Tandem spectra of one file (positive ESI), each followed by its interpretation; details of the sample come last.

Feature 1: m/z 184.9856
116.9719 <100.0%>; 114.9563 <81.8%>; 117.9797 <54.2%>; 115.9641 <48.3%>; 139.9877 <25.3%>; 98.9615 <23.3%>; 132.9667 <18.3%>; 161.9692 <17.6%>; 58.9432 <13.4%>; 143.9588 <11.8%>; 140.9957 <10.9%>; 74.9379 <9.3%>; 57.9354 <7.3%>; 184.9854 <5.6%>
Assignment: Reads as inorganic or metal-containing ion. Estimated probability 0.80. RT = 14.6 min

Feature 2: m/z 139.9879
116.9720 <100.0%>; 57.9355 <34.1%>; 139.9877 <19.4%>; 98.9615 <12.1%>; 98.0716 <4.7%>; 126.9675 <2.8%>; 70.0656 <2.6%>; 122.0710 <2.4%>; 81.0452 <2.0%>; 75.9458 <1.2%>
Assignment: Reads as inorganic or metal-containing ion. Estimated probability 0.80. RT = 14.7 min

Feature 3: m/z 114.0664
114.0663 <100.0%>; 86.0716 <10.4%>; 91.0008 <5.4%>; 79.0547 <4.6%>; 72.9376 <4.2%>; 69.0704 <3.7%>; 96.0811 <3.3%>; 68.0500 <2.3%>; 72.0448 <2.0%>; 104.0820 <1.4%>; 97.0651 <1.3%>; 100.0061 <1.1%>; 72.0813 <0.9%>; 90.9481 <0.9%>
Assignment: Tentatively Creatinine, CN1CC(=O)NC1=N or a related isomer (C4H7N3O, [M+H]+). RT = 14.7 min

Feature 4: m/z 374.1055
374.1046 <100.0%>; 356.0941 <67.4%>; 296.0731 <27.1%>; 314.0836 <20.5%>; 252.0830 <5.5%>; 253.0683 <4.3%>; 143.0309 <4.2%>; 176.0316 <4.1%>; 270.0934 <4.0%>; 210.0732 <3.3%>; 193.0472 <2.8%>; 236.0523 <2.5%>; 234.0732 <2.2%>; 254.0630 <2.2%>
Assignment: Likely formula C13H21NO10 ([M+Na]+, ion C13H21NNaO10+). RT = 14.7 min

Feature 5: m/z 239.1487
89.0601 <100.0%> = C4H9O2+; 133.0857 <39.4%> = C6H13O3+; 90.9772 <23.9%>; 95.0856 <12.9%> = C7H11+; 67.0547 <7.3%> = C5H7+; 81.0702 <7.2%> = C6H9+; 62.9823 <5.5%>; 57.0704 <5.5%> = C4H9+; 239.1456 <4.9%>; 123.1159 <4.0%> = C9H15+; 144.9744 <4.0%>; 64.9780 <3.9%>; 109.1017 <3.5%>; 71.0859 <3.4%>
Assignment: [M+H]+ of C10H22O6; probably pentaethylene glycol, OCCOCCOCCOCCOCCO or a near isomer. Class: Organooxygen compounds. Estimated probability 0.81. RT = 14.7 min.
Ranked candidates for C10H22O6 [M+H]+: pentaethylene glycol, OCCOCCOCCOCCOCCO (0.43); something else (0.57)

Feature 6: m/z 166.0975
124.0869 <100.0%> = C6H10N3+ loss of C2H2O; 120.0808 <35.0%>; 166.0975 <23.5%> = C8H12N3O+ precursor; 142.9667 <8.5%>; 125.0709 <6.5%> = C6H9N2O+ loss of C2H3N; 103.0545 <2.6%>; 115.9640 <2.5%>; 83.0608 <2.5%>; 83.9301 <2.3%>; 107.0604 <1.9%>; 109.0762 <1.8%>; 116.9721 <1.7%>; 148.0755 <1.7%>; 70.0293 <1.6%>
Assignment: Likely formula C8H11N3O ([M+H]+, ion C8H12N3O+). Estimated probability 0.87. RT = 14.7 min

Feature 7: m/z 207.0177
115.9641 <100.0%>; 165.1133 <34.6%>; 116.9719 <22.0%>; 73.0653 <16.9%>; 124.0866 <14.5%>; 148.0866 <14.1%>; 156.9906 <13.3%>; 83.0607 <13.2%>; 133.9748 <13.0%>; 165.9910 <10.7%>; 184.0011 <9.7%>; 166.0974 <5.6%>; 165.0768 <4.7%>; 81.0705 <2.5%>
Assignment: By mass alone: 83.0607 C4H7N2+. RT = 14.7 min

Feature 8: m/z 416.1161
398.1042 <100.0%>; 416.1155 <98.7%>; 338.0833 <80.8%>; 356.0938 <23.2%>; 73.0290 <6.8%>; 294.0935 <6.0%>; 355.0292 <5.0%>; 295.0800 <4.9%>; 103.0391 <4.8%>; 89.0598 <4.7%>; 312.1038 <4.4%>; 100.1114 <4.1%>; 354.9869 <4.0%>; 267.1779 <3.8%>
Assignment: Likely formula C15H23NO11 ([M+Na]+, ion C15H23NNaO11+). RT = 14.8 min

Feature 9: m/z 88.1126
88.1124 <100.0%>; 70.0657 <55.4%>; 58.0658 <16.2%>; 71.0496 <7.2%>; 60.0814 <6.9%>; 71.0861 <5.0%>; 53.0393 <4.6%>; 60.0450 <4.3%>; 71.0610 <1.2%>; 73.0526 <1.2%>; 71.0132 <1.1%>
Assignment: Likely formula C5H13N ([M+H]+, ion C5H14N+). RT = 14.8 min

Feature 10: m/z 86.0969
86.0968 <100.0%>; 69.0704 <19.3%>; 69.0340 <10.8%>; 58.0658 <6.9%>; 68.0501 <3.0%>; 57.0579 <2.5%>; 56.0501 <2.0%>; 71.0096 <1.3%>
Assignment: Mass differences fit NH3 to 69.0704, C2H4 to 58.0658. RT = 14.8 min

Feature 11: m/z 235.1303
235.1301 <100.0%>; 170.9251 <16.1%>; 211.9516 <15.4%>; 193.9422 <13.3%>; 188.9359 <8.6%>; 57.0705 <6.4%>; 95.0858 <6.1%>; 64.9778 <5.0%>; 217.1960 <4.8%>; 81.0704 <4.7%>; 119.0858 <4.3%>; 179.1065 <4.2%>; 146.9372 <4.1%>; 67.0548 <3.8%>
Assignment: Tentative composition C12H20NaO3+. The call may need more than this one scan. RT = 14.8 min

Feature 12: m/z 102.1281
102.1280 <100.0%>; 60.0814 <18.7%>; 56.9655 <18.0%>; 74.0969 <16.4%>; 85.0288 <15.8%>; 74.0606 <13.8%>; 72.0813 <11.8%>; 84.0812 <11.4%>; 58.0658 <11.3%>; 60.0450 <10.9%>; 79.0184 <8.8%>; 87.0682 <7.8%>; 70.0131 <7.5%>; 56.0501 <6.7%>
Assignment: Mass differences fit C2H4 to 74.0969, C3H6 to 60.0814. RT = 14.8 min

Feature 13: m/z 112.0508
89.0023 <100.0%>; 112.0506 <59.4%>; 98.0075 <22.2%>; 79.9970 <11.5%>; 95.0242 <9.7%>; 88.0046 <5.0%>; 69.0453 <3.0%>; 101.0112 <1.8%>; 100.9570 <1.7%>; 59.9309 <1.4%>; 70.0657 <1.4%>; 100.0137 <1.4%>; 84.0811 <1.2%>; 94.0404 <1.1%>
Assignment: Tentative composition C4H6N3O+. Some main peaks are unassigned, so the spectrum may be mixed. RT = 14.8 min

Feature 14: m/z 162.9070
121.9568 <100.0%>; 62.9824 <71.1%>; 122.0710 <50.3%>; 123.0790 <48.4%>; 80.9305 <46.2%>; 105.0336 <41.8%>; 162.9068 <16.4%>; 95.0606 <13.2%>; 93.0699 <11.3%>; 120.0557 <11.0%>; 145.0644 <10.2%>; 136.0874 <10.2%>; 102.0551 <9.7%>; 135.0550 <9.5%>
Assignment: Not annotated. RT = 14.8 min

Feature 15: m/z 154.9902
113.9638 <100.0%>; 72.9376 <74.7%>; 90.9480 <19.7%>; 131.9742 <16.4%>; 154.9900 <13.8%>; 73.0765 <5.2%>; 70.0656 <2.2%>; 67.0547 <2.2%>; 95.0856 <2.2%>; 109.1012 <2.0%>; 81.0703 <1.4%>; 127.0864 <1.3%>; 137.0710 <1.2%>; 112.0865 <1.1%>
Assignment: Reads as inorganic or metal-containing ion. Estimated probability 0.80. RT = 14.9 min

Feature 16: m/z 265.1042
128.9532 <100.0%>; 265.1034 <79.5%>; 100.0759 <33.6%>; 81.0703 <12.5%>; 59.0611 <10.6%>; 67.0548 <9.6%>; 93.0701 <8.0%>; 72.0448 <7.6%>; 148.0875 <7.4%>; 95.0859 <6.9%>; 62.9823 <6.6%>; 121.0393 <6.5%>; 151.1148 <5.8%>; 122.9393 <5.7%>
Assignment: By mass alone: 121.0393 C6H5N2O+, 100.0759 C5H10NO+, 95.0859 C7H11+, 93.0701 C7H9+, 81.0703 C6H9+, 72.0448 C3H6NO+. RT = 14.9 min

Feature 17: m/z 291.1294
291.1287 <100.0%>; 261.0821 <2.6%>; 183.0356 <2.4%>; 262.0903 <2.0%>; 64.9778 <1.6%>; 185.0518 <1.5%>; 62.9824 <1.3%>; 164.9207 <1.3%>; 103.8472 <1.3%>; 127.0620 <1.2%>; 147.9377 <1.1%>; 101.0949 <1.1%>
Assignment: Tentative composition C20H20P+. The call may need more than this one scan. RT = 14.9 min

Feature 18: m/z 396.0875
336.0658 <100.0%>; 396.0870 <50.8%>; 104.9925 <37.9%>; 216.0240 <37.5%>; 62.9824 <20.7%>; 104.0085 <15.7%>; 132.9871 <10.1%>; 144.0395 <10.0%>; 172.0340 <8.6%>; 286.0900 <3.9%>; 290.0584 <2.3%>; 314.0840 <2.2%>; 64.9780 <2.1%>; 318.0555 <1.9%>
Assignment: Mass differences fit C2H4O2 to 336.0658, C6H12O6 to 216.0240. RT = 14.9 min

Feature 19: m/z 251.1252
251.1253 <100.0%> = C12H20NaO4+ precursor; 64.9780 <21.5%>; 59.0498 <17.8%> = C3H7O+; 81.0705 <6.9%> = C6H9+; 95.0856 <6.8%> = C7H11+; 182.8939 <6.5%>; 69.0702 <5.7%> = C5H9+; 93.0701 <5.4%> = C7H9+; 107.0861 <5.1%> = C8H11+; 69.9427 <4.1%>; 71.0498 <3.8%> = C4H7O+
Assignment: Tentative composition C12H20NaO4+. The call may need more than this one scan. Estimated probability 0.62. RT = 15.0 min

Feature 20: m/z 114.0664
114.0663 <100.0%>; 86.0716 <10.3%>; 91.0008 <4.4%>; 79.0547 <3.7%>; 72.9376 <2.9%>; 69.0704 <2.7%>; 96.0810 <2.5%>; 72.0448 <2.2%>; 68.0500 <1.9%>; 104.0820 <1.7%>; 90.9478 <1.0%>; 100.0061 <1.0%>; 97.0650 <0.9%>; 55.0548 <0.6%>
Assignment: Tentatively Creatinine, CN1CC(=O)NC1=N or a related isomer (C4H7N3O, [M+H]+). RT = 15.0 min

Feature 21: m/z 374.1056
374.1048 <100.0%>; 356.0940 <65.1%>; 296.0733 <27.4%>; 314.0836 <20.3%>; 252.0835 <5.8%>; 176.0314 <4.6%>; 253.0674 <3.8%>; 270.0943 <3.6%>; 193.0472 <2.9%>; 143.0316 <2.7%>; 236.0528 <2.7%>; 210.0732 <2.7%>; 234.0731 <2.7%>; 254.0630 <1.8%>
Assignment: Likely formula C13H21NO10 ([M+Na]+, ion C13H21NNaO10+). RT = 15.1 min

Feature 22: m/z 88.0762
88.0760 <100.0%> = C4H10NO+ precursor; 70.0656 <30.8%> = C4H8N+ loss of H2O; 58.0658 <7.6%> = C3H8N+ loss of CH2O; 71.0497 <4.1%> = C4H7O+ loss of NH3; 60.0814 <3.8%> = C3H10N+ loss of CO; 71.0860 <2.7%>; 60.0451 <2.3%> = C2H6NO+ loss of C2H4; 53.0392 <1.7%> = C4H5+ loss of H2O + NH3; 71.0608 <1.5%>; 71.0133 <0.5%>
Assignment: Likely formula C4H9NO ([M+H]+, ion C4H10NO+). Estimated probability 0.82. RT = 15.1 min.
Ranked candidates for C4H9NO [M+H]+: 2-methylazetidin-2-ol, CC1(O)CCN1 (0.07); 3-aminobut-3-en-2-ol, C=C(N)C(C)O (0.05); 1-imino-2-methylpropan-2-ol, CC(C)(O)C=N (0.03); something else (0.85)

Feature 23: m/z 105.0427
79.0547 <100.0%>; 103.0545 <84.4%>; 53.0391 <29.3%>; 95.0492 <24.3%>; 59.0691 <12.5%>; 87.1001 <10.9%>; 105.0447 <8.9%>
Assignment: Not annotated. RT = 15.1 min

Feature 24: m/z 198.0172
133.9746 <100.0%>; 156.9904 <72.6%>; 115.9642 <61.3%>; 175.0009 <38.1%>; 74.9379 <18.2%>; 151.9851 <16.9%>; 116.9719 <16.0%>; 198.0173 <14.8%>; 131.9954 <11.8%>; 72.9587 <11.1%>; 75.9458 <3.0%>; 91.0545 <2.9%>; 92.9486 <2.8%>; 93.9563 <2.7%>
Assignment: Reads as inorganic or metal-containing ion. Estimated probability 0.80. RT = 15.1 min

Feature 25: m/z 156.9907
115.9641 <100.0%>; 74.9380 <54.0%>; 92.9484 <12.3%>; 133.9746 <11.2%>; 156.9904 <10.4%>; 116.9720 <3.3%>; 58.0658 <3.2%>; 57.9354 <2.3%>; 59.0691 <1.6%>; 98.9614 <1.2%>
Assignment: Reads as inorganic or metal-containing ion. Estimated probability 0.80. RT = 15.1 min

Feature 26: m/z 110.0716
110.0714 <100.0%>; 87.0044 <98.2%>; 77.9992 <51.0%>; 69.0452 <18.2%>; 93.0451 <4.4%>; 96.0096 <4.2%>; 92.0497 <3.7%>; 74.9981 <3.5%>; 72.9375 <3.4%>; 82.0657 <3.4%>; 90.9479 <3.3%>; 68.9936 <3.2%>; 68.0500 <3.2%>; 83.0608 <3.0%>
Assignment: Likely formula C5H7N3 ([M+H]+, ion C5H8N3+). RT = 15.1 min

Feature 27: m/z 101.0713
59.0610 <100.0%> = C2H7N2+ loss of C2H2O; 101.0715 <10.8%> = C4H9N2O+ precursor; 60.0450 <10.7%> = C2H6NO+ loss of C2H3N; 55.0549 <8.0%>; 56.0502 <3.3%>
Assignment: Likely formula C4H8N2O ([M+H]+, ion C4H9N2O+). Class: Carboxylic acids and derivatives. Estimated probability 0.82. RT = 15.1 min.
Ranked candidates for C4H8N2O [M+H]+: N-(1-aminoethylidene)acetamide, CC(=O)N=C(C)N (0.10); N-(methyliminomethyl)acetamide, CN=CNC(C)=O (0.05); something else (0.85)

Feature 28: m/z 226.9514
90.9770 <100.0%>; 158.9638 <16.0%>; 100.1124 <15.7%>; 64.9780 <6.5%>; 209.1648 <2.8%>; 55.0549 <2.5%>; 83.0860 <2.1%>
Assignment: Reads as salt cluster ion (C3H3O6Na4+). Estimated probability 0.97. RT = 15.1 min

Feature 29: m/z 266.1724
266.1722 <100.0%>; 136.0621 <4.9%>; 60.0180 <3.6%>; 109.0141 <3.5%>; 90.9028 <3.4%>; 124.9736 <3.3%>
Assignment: The ion is C13H25NNaO3+. Another ion of the same compound would help confirm this. RT = 15.1 min

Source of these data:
Acquired on: Q Exactive Plus
Sample metadata: run type: blank
Project: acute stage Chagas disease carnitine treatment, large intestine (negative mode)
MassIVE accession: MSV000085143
